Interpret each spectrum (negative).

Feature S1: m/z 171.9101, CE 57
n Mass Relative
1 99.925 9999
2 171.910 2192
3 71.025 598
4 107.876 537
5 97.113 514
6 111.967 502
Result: Reads as inorganic or metal-containing ion. tR 3.5 min.

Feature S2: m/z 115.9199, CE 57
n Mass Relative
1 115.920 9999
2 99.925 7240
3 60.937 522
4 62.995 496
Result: Reads as inorganic or metal-containing ion. This scan alone may not settle the call. The spectrum may be mixed. tR 3.6 min.

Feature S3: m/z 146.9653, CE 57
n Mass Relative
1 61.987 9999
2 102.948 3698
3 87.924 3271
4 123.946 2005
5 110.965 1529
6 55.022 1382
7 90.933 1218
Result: Reads as inorganic or metal-containing ion. The spectrum may be mixed. tR 3.6 min.

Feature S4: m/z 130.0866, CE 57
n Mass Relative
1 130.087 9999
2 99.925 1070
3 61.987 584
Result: Ion formula C6H12NO2-; adduct and structure open. This scan alone may not settle the call. tR 3.6 min.

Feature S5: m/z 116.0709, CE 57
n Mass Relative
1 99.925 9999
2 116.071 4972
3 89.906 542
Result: Ion formula C5H10NO2-; adduct and structure open. This scan alone may not settle the call. The spectrum may be mixed. tR 3.6 min.

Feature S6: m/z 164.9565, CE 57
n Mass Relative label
1 96.969 9999 CH2ClO3- (loss of CHNaO2)
2 78.958 9569 CClO2- (loss of CH3NaO3)
3 154.716 1014
4 148.047 1012
5 94.357 961
6 57.605 950
7 148.586 894
8 153.330 878
9 66.364 843
10 72.356 831
Result: Ion formula probably C2H3ClNaO5-. Another ion of the same compound would help confirm this. tR 3.6 min.

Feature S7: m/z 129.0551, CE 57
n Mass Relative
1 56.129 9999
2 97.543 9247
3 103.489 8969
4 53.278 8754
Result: Ion formula probably C6H9O3-. This scan alone may not settle the call. Some main peaks are unassigned, so the spectrum may be mixed. tR 3.6 min.

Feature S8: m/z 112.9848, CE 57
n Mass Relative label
1 68.995 9999 CF3- (loss of CO2)
2 112.985 384 precursor
Result: Likely Trifluoroacetic acid, O=C(O)C(F)(F)F (C2HF3O2, [M-H]-). This scan alone may not settle the call. tR 3.6 min.
Candidates for C2HF3O2 [M-H]-, with the chance of each: Trifluoroacetic acid, O=C(O)C(F)(F)F 0.77 | not listed 0.23

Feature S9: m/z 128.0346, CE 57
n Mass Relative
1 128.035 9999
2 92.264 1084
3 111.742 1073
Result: Ion formula C5H6NO3-; adduct and structure open. This scan alone may not settle the call. tR 3.6 min.

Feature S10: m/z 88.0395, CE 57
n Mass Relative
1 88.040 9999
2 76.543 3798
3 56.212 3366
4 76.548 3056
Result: Ion formula probably C3H6NO2-. Possibly formed in the source. Some main peaks are unassigned, so the spectrum may be mixed. tR 3.6 min.

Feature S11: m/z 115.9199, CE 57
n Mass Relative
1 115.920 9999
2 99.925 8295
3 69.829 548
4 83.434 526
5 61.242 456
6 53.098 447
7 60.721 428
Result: Reads as inorganic or metal-containing ion. This scan alone may not settle the call. The spectrum may be mixed. tR 3.6 min.

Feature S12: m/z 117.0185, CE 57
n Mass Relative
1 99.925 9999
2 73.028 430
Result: Likely formula C4H6O4 ([M-H]-, ion C4H5O4-). The spectrum may be mixed. tR 3.6 min.

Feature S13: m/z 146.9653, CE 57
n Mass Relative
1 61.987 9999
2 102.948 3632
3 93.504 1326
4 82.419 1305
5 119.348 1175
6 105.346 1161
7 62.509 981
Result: Reads as inorganic or metal-containing ion. This scan alone may not settle the call. The spectrum may be mixed. tR 3.6 min.

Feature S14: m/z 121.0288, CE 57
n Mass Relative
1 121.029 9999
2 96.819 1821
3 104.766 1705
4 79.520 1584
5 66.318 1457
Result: Ion formula probably C7H5O2-. Possibly formed in the source. tR 3.7 min.

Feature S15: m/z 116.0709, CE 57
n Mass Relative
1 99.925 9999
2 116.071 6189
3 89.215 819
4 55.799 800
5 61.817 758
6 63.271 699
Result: Ion formula C5H10NO2-; adduct and structure open. This scan alone may not settle the call. The spectrum may be mixed. tR 3.7 min.

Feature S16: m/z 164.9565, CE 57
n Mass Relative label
1 96.969 9999 CH2ClO3- (loss of CHNaO2)
2 78.958 8378 CClO2- (loss of CH3NaO3)
3 101.337 986
4 87.327 814
5 66.560 774
6 57.248 751
7 57.833 713
Result: Ion formula probably C2H3ClNaO5-. Another ion of the same compound would help confirm this. tR 3.7 min.

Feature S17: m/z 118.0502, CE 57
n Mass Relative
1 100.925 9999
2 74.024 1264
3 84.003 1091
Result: Ion formula probably C4H8NO3-. The spectrum may be mixed. tR 3.7 min.

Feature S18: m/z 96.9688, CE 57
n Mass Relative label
1 78.958 9999 CClO2- (loss of H2O)
2 96.969 1037 precursor
Result: Ion formula probably CH2ClO3-. This scan alone may not settle the call. tR 3.7 min.

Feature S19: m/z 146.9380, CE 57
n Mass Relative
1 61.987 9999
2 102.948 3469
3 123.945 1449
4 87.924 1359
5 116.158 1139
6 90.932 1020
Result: Reads as inorganic or metal-containing ion. The spectrum may be mixed. tR 3.7 min.

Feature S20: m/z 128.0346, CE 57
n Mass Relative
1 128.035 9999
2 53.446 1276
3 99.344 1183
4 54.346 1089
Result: Ion formula C5H6NO3-; adduct and structure open. This scan alone may not settle the call. tR 3.7 min.

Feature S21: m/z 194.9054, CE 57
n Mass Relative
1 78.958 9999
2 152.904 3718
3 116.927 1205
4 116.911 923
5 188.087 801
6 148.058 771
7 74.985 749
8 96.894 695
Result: Reads as inorganic or metal-containing ion. This scan alone may not settle the call. The spectrum may be mixed. tR 3.7 min.

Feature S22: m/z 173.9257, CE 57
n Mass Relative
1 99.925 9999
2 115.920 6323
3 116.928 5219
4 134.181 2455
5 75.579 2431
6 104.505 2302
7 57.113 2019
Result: Reads as metal adduct ion. tR 3.7 min.

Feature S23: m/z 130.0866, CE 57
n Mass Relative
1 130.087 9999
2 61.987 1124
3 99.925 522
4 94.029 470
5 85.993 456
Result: Ion formula probably C6H12NO2-. tR 3.7 min.

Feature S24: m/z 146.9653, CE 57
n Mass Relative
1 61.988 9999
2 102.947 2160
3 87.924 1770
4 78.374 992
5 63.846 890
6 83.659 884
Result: Reads as inorganic or metal-containing ion. This scan alone may not settle the call. The spectrum may be mixed. tR 3.7 min.

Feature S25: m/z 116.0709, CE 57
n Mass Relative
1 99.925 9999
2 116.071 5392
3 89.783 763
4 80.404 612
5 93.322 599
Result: Ion formula C5H10NO2-; adduct and structure open. This scan alone may not settle the call. tR 3.7 min.

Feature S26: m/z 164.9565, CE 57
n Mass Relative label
1 96.969 9999 CH2ClO3- (loss of CHNaO2)
2 78.958 9599 CClO2- (loss of CH3NaO3)
3 100.948 1183
4 51.953 876
Result: Ion formula probably C2H3ClNaO5-. Another ion of the same compound would help confirm this. tR 3.7 min.

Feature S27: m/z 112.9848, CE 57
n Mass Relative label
1 68.995 9999 CF3- (loss of CO2)
2 112.985 357 precursor
Result: Likely Trifluoroacetic acid, O=C(O)C(F)(F)F (C2HF3O2, [M-H]-). Class: Carboxylic acids and derivatives. This scan alone may not settle the call. tR 3.7 min.
Candidates for C2HF3O2 [M-H]-, with the chance of each: Trifluoroacetic acid, O=C(O)C(F)(F)F 0.77 | not listed 0.23

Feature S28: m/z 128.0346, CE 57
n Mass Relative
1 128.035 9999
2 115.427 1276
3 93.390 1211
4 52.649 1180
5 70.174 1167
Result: Ion formula probably C5H6NO3-. This scan alone may not settle the call. tR 3.8 min.

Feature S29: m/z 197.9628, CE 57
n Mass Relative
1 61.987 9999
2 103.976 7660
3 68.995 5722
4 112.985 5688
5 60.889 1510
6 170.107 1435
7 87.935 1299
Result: Likely salt cluster ion: C2NO5F3Na-. tR 3.8 min.

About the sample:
Acquired on: Thermo Q Exactive HF hybrid Orbitrap
Preparation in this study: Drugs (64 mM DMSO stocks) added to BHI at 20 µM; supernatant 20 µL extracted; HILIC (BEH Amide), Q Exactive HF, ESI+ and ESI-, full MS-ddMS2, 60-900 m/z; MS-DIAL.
Run type: medium control
Treatment: DextrorphanDtartrate
Dose: 20 µM
Material: bacterial growth medium
Medium: Brain Heart Infusion
Study: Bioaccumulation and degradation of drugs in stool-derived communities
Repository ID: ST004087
